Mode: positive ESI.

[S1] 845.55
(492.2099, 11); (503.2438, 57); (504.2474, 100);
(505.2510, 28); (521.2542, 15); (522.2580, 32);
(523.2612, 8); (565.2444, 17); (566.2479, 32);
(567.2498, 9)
Ion formula probably C53H71N4O5+. The selected precursor is its M+2 isotope peak. Eluted at 10.8 min.

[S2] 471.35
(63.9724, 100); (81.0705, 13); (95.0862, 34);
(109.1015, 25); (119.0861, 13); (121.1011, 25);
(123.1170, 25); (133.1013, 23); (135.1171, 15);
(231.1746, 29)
Fragments with one fitting formula: 123.1170 C9H15+, 119.0861 C9H11+, 109.1015 C8H13+, 95.0862 C7H11+, 81.0705 C6H9+. No formula scored well. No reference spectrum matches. Eluted at 9.2 min.

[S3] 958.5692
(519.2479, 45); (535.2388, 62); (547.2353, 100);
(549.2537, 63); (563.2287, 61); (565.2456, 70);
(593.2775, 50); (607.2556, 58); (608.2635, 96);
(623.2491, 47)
No formula scored well. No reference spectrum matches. Eluted at 9.8 min.

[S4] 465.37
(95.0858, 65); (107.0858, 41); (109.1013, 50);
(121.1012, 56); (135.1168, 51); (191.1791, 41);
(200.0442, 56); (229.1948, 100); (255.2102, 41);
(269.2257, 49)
Fragments with one fitting formula: 109.1013 C8H13+, 107.0858 C8H11+, 95.0858 C7H11+. No formula scored well. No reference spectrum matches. Eluted at 10.1 min.

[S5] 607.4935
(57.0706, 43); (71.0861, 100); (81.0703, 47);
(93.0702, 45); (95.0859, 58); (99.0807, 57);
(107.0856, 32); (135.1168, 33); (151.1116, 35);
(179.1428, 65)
Fragments with one fitting formula: 107.0856 C8H11+, 99.0807 C6H11O+, 95.0859 C7H11+, 93.0702 C7H9+, 81.0703 C6H9+, 71.0861 C5H11+, 57.0706 C4H9+. No formula scored well. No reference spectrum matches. Eluted at 9.1 min.

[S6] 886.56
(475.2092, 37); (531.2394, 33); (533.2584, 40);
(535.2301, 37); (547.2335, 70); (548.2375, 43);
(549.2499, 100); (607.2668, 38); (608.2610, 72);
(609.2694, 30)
Ion formula probably C55H73N4O6+. The selected precursor is its M+1 isotope peak. Eluted at 10.3 min.

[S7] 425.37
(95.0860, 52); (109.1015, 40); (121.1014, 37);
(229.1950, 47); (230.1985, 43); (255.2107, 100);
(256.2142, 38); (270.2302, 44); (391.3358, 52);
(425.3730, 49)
Fragments with one fitting formula: 109.1015 C8H13+, 95.0860 C7H11+. No formula scored well. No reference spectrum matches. Eluted at 9.5 min.

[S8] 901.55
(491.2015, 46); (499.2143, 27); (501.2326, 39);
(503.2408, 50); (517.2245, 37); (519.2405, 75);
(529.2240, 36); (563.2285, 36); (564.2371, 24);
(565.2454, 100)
No formula scored well. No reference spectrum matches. Eluted at 9.3 min.

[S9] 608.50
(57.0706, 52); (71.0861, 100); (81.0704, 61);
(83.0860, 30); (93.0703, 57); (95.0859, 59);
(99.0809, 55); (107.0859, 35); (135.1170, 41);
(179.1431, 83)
Fragments with one fitting formula: 107.0859 C8H11+, 99.0809 C6H11O+, 95.0859 C7H11+, 93.0703 C7H9+, 83.0860 C6H11+, 81.0704 C6H9+, 71.0861 C5H11+, 57.0706 C4H9+. No formula scored well. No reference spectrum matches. Eluted at 9.2 min.

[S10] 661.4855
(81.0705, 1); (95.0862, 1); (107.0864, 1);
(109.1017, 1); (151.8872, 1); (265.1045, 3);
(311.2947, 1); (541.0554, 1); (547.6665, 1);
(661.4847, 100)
Fragments with one fitting formula: 109.1017 C8H13+, 107.0864 C8H11+, 95.0862 C7H11+, 81.0705 C6H9+. No formula scored well. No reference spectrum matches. Eluted at 11.0 min.

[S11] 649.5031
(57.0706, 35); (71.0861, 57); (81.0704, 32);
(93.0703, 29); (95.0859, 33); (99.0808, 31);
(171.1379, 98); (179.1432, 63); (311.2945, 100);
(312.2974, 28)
Fragments with one fitting formula: 99.0808 C6H11O+, 95.0859 C7H11+, 93.0703 C7H9+, 81.0704 C6H9+, 71.0861 C5H11+, 57.0706 C4H9+. No formula scored well. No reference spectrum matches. Eluted at 9.5 min.

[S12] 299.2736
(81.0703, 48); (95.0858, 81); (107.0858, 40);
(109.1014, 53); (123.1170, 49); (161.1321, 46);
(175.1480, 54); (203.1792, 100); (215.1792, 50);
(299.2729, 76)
Fragments with one fitting formula: 161.1321 C12H17+, 123.1170 C9H15+, 109.1014 C8H13+, 107.0858 C8H11+, 95.0858 C7H11+, 81.0703 C6H9+. No formula scored well. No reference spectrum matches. Eluted at 10.1 min.

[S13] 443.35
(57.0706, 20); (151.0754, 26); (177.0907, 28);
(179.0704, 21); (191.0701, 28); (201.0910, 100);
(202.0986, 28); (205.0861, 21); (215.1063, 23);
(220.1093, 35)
Fragments with one fitting formula: 57.0706 C4H9+. No formula scored well. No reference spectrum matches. Eluted at 10.1 min.

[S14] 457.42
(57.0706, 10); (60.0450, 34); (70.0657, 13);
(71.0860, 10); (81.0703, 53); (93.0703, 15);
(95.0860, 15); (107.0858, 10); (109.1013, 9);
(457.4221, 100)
Fragments with one fitting formula: 109.1013 C8H13+, 107.0858 C8H11+, 95.0860 C7H11+, 93.0703 C7H9+, 81.0703 C6H9+, 71.0860 C5H11+, 70.0657 C4H8N+, 60.0450 C2H6NO+, 57.0706 C4H9+. No formula scored well. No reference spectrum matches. Eluted at 10.3 min.

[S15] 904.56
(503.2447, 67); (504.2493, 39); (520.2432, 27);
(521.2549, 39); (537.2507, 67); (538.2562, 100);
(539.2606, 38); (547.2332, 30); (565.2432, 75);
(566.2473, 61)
No formula scored well. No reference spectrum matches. Eluted at 9.4 min.

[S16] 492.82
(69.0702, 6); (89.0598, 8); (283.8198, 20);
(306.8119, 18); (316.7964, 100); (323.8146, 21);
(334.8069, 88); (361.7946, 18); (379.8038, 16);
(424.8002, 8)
Likely inorganic or metal-containing ion. Eluted at 9.6 min.

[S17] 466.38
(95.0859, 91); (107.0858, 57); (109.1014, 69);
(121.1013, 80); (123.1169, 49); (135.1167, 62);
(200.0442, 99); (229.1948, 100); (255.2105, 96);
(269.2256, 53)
Fragments with one fitting formula: 123.1169 C9H15+, 109.1014 C8H13+, 107.0858 C8H11+, 95.0859 C7H11+. No formula scored well. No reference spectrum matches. Eluted at 10.1 min.

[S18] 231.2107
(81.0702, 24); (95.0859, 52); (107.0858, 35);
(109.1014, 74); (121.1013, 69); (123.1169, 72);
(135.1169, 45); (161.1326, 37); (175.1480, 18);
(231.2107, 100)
Fragments with one fitting formula: 161.1326 C12H17+, 123.1169 C9H15+, 109.1014 C8H13+, 107.0858 C8H11+, 95.0859 C7H11+, 81.0702 C6H9+. No formula scored well. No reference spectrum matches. Eluted at 10.2 min.

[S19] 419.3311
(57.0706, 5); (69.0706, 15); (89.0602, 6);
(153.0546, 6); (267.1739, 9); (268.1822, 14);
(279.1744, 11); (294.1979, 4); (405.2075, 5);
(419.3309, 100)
Fragments with one fitting formula: 89.0602 C4H9O2+, 69.0706 C5H9+, 57.0706 C4H9+. No formula scored well. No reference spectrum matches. Eluted at 9.2 min.

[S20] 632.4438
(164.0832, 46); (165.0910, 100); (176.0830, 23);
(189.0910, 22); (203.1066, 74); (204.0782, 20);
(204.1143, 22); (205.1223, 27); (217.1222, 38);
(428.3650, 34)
No formula scored well. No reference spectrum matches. Eluted at 9.5 min.

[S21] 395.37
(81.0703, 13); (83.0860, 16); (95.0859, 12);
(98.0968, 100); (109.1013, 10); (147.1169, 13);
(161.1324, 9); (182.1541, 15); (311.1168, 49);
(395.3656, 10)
Fragments with one fitting formula: 161.1324 C12H17+, 147.1169 C11H15+, 109.1013 C8H13+, 98.0968 C6H12N+, 95.0859 C7H11+, 83.0860 C6H11+, 81.0703 C6H9+. No formula scored well. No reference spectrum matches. Eluted at 10.9 min.

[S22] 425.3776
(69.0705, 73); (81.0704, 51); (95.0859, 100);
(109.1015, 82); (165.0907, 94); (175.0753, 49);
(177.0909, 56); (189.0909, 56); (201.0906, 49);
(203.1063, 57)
Fragments with one fitting formula: 109.1015 C8H13+, 95.0859 C7H11+, 81.0704 C6H9+, 69.0705 C5H9+. No formula scored well. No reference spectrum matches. Eluted at 10.1 min.

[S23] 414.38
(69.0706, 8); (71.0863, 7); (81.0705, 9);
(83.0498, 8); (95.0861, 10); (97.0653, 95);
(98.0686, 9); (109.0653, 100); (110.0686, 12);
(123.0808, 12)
Fragments with one fitting formula: 123.0808 C8H11O+, 109.0653 C7H9O+, 97.0653 C6H9O+, 95.0861 C7H11+, 83.0498 C5H7O+, 81.0705 C6H9+, 71.0863 C5H11+, 69.0706 C5H9+. No formula scored well. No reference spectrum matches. Eluted at 9.9 min.

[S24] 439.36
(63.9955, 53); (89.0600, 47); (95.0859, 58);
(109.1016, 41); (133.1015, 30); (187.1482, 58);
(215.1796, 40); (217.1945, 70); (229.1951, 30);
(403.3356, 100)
Fragments with one fitting formula: 109.1016 C8H13+, 95.0859 C7H11+, 89.0600 C4H9O2+. No formula scored well. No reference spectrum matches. Eluted at 9.1 min.

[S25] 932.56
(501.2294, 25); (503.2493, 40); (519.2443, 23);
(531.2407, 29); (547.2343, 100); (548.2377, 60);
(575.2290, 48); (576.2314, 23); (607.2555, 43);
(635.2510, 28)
No formula scored well. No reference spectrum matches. Eluted at 9.4 min.

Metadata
Organism: Euphorbiaceae
Instrument: Q-Exactive Plus
Preparation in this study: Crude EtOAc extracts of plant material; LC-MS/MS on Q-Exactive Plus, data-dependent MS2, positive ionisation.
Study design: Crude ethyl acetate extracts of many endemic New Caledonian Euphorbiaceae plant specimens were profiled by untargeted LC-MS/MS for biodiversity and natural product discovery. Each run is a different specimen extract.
Material: plant crude extract
Setting: New Caledonia
Method: Q-Exactive Plus, ddMS2, positive mode
Extract: ethyl acetate
Title: New Caledonian Euphorbiaceae part2
Accession: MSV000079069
